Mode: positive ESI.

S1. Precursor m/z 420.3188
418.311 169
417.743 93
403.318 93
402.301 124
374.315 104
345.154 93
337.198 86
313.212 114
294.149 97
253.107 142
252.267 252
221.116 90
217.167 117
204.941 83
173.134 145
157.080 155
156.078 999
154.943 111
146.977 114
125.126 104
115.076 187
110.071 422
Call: Ion C24H42N3O3+, likely [M+H]+ of C24H41N3O3; structure open. A better scan would help confirm this. Confidence 0.87. Eluted at 5.9 min.
Peaks: 110.071 = C5H8N3+; 115.076 = C6H11O2+; 156.078 = C6H10N3O2+; 173.134 = C13H17+; 252.267 = C17H34N+; 374.315 = C23H40N3O+ loss of CH2O2

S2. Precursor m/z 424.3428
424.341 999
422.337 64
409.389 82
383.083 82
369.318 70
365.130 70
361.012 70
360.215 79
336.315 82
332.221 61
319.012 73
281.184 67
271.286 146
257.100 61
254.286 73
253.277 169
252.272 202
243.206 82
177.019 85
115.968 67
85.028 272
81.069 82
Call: Tentative composition C25H46NO4+. A better scan would help confirm this. Eluted at 5.9 min.

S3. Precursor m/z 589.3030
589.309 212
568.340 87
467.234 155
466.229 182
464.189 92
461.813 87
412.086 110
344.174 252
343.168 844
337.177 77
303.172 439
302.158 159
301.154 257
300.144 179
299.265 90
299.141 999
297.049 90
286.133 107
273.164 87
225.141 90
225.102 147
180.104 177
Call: Tentative composition C33H41N4O6+. Confidence 0.55. Eluted at 5.9 min.
Peaks: 180.104 = C10H14NO2+; 225.102 = C14H13N2O+; 225.141 = C15H17N2+; 273.164 = C21H21+; 286.133 = C19H16N3+; 297.049 = C15H9N2O5+; 302.158 = C14H24NO6+; 337.177 = C17H25N2O5+; 464.189 = C30H26NO4+; 589.309 = precursor
Possible structures for C33H40N4O6 [M+H]+ (probability): C=CC1=C(C)C(CC2=NC(=Cc3[nH]c(CC4NC(=O)C(C)=C4CC)c(C)c3CCC(=O)O)C(CCC(=O)O)=C2C)NC1=O (0.22); C=CC1=C(C)C(Cc2[nH]c(Cc3[nH]c(CC4=NC(=O)C(C)C4CC)c(C)c3CCC(=O)O)c(CCC(=O)O)c2C)=NC1=O (0.03); none of these (0.75)

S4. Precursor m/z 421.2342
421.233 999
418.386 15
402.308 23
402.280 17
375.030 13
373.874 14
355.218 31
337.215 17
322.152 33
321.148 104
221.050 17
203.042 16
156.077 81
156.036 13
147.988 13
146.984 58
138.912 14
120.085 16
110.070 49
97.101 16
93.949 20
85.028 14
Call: Tentative composition C18H39NaO7P+. Eluted at 5.9 min.

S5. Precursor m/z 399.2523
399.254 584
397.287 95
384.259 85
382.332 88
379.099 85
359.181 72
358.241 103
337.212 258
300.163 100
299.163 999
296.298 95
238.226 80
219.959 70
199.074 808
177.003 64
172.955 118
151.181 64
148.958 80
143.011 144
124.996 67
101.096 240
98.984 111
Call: [M+H]+ of C18H39O7P; probably Tri(butoxyethyl)phosphate, CCCCOCCOP(=O)(OCCOCCCC)OCCOCCCC or a near isomer. Confidence 0.88. Eluted at 5.9 min.
Peaks: 98.984 = H4O4P+; 101.096 = C6H13O+; 143.011 = C2H8O5P+; 299.163 = C12H28O6P+; 337.212 = C16H34O5P+ loss of C2H6O2; 399.254 = precursor
Possible structures for C18H39O7P [M+H]+ (probability): Tri(butoxyethyl)phosphate, CCCCOCCOP(=O)(OCCOCCCC)OCCOCCCC (0.57); tris[1-(2-methylpropoxy)ethyl] phosphate, CC(C)COC(C)OP(=O)(OC(C)OCC(C)C)OC(C)OCC(C)C (0.15); none of these (0.28)

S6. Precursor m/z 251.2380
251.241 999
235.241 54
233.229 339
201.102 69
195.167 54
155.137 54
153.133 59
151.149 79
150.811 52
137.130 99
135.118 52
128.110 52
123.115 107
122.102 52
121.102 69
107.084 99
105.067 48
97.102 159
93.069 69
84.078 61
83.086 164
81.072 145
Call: Mass differences fit H2O to 233.229. Small ions: 151.149 C11H19+, 135.118 C10H15+, 121.102 C9H13+, 97.102 C7H13+, 83.086 C6H11+, 81.072 C6H9+. No formula scored well. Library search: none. Eluted at 6.0 min.

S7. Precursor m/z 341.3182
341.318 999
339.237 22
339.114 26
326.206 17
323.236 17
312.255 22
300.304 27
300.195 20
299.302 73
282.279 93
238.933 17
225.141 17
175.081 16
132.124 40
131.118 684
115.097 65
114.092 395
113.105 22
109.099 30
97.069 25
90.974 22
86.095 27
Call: Ion C20H41N2O2+, likely [M+H]+ of C20H40N2O2; structure open. A better scan would help confirm this. Confidence 0.89. Eluted at 6.0 min.
Peaks: 114.092 = C6H12NO+; 131.118 = C6H15N2O+; 282.279 = C18H36NO+ loss of C2H5NO; 341.318 = precursor

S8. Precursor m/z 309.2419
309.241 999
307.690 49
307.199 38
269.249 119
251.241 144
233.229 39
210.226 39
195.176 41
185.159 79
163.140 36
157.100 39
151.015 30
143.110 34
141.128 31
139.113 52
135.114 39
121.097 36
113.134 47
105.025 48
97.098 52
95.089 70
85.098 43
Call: The ion is C19H33O3+. A better scan would help confirm this. Eluted at 6.0 min.

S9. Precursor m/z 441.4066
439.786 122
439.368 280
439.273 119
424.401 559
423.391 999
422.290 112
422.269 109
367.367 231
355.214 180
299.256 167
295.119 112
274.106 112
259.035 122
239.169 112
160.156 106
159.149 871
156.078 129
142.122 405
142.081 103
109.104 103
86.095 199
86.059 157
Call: Tentative composition C26H53N2O3+. Confidence 0.55. Eluted at 6.0 min.
Peaks: 86.059 = C4H8NO+; 86.095 = C5H12N+; 142.122 = C8H16NO+; 159.149 = C8H19N2O+; 299.256 = C18H35O3+; 367.367 = C23H47N2O+ loss of C3H6O2; 423.391 = C26H51N2O2+ loss of H2O
Possible structures for C26H52N2O3 [M+H]+ (probability): N-[2-(hexanoylamino)ethyl]-12-hydroxyoctadecanamide, CCCCCCC(O)CCCCCCCCCCC(=O)NCCNC(=O)CCCCC (0.15); N-[2-(hexanoylamino)ethyl]-2-hydroxyoctadecanamide, CCCCCCCCCCCCCCCCC(O)C(=O)NCCNC(=O)CCCCC (0.04); none of these (0.81)

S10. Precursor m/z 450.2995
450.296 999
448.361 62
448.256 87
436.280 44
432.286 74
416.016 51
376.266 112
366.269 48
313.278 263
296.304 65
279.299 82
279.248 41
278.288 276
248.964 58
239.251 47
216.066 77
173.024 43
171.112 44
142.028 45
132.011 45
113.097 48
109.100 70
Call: Tentative composition C22H45NO6P+. A better scan would help confirm this. Eluted at 6.1 min.

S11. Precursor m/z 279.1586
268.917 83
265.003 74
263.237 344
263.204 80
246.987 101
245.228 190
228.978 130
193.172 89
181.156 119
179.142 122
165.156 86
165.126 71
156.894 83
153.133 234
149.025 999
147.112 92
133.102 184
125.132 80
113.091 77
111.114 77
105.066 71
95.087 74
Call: Ion C16H23O4+, likely [M+H]+ of C16H22O4; structure open. A better scan would help confirm this. Confidence 0.87. Eluted at 6.1 min.
Peaks: 95.087 = C7H11+; 125.132 = C9H17+; 133.102 = C10H13+; 149.025 = C8H5O3+; 179.142 = C12H19O+

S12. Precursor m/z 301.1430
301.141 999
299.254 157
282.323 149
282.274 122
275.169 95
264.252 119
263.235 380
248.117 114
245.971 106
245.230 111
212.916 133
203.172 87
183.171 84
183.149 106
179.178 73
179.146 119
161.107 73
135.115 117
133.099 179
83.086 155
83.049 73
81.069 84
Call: Tentative composition C16H22NaO4+. A better scan would help confirm this. Eluted at 6.1 min.

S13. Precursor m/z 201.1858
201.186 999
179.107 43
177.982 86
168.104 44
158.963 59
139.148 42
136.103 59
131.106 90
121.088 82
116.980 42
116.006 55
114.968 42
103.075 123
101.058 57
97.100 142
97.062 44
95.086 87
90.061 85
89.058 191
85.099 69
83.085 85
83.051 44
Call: The ion is C12H25O2+. Eluted at 6.1 min.

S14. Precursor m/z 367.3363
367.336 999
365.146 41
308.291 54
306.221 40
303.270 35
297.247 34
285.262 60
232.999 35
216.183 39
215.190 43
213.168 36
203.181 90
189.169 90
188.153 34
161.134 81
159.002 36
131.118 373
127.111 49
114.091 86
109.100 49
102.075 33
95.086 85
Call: Tentative composition C27H43+. A better scan would help confirm this. Eluted at 6.2 min.

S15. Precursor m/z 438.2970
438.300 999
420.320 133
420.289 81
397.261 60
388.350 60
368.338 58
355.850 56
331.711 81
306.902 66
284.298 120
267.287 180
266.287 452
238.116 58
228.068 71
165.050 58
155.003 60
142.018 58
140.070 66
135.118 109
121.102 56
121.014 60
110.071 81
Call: The ion is C21H45NO6P+. A better scan would help confirm this. Eluted at 6.2 min.

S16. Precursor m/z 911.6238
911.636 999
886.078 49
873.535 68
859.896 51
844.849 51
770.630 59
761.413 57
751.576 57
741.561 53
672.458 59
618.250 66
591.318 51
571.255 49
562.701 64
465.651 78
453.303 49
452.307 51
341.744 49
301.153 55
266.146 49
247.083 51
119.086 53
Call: The ion is C45H92NaO16+. Another ion of the same compound would help confirm this. Eluted at 6.2 min.

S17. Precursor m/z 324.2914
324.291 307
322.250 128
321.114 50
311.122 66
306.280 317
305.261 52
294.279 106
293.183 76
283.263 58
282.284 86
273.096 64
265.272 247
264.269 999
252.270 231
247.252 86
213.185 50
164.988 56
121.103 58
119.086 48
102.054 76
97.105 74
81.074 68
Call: The ion is C20H38NO2+. A better scan would help confirm this. Confidence 0.96. Eluted at 6.2 min.
Peaks: 102.054 = C4H8NO2+; 119.086 = C9H11+; 121.103 = C9H13+; 213.185 = C13H25O2+; 252.270 = C17H34N+ loss of C3H4O2; 264.269 = C18H34N+ loss of C2H4O2; 283.263 = C18H35O2+ loss of C2H3N; 294.279 = C19H36NO+ loss of CH2O; 306.280 = C20H36NO+ loss of H2O; 324.291 = precursor

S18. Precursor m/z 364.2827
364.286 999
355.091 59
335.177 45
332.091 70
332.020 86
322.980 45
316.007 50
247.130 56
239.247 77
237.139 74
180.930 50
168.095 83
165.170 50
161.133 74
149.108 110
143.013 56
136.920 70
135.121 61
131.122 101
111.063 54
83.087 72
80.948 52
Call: The ion is C20H39NNaO3+. Another ion of the same compound would help confirm this. Eluted at 6.2 min.

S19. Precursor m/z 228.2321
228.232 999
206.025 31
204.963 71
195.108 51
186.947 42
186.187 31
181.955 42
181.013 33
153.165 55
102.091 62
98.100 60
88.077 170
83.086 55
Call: Ion C14H30NO+, likely [M+H]+ of C14H29NO; structure open. A better scan would help confirm this. Confidence 0.89. Eluted at 6.2 min.
Peaks: 83.086 = C6H11+; 88.077 = C4H10NO+; 102.091 = C5H12NO+; 153.165 = C11H21+ loss of C3H9NO; 186.187 = C11H24NO+ loss of C3H6; 228.232 = precursor
Possible structures for C14H29NO [M+H]+ (probability): Tetradecanamide, CCCCCCCCCCCCCC(N)=O (0.35); none of these (0.65)

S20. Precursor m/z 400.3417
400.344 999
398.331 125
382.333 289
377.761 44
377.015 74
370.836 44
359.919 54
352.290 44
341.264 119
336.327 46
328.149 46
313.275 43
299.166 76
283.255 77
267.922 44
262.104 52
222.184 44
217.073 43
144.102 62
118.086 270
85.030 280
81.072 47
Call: Tentative composition C23H46NO4+. Eluted at 6.2 min.

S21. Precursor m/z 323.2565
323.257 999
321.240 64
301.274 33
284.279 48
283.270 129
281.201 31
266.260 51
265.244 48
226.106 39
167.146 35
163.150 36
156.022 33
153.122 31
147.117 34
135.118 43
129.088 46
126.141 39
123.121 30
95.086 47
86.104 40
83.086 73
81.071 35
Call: Tentative composition C20H35O3+. A better scan would help confirm this. Eluted at 6.3 min.

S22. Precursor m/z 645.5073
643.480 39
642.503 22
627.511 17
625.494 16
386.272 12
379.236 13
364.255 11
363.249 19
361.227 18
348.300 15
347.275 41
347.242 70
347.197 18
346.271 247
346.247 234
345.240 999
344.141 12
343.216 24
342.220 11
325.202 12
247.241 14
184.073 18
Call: Tentative formulas, best first: C35H69N2O8+ (81% of fragment height). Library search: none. Eluted at 6.4 min.

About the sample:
Organism: Homo sapiens
MS platform: impact
Study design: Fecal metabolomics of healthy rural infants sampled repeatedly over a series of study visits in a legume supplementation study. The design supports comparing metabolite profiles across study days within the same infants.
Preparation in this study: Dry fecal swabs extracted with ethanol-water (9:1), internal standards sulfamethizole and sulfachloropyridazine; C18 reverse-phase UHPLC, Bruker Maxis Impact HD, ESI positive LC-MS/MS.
Material: feces
Time: day 2
Method: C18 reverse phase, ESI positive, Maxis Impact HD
Extract: ethanol-water (9:1)
Clinical group: healthy
Dataset: Malawi Legume Study
